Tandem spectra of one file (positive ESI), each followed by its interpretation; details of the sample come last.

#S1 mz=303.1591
(157.1011, 423) C12H13+, (159.1169, 399) C12H15+, (169.1011, 388) C13H13+, (171.1173, 408) C13H15+, (183.1174, 416) C14H15+, (197.1329, 409) C15H17+, (257.1258, 999), (257.1547, 505) C17H21O2+ (loss of CH2O2), (285.1187, 549), (303.1602, 475) precursor
ID: Composition C18H23O4+; not identified further. Confidence 0.99. RT = 5.2 min

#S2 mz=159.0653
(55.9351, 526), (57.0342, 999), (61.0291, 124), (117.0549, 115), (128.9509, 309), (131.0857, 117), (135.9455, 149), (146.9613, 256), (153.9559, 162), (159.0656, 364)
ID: Best ion formula, uncertain: C7H11O4+. May be an in-source fragment. RT = 4.1 min

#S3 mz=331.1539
(157.1012, 423) C12H13+, (183.1167, 349) C14H15+, (225.1277, 509) C16H17O+, (239.1436, 415) C17H19O+ (loss of C2H4O4), (267.1381, 359) C18H19O2+ (loss of CH2O2 + H2O), (285.1479, 573), (285.1846, 360), (313.1431, 348), (313.1795, 999), (331.1537, 689) precursor
ID: Composition C19H23O5+; not identified further. Confidence 1.00. RT = 5.4 min

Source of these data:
Source given for the study: environmental samples
Instrument: Q Exactive
Setting: shipboard incubation experiment
Method: LC-MS/MS positive mode, Q Exactive
Material: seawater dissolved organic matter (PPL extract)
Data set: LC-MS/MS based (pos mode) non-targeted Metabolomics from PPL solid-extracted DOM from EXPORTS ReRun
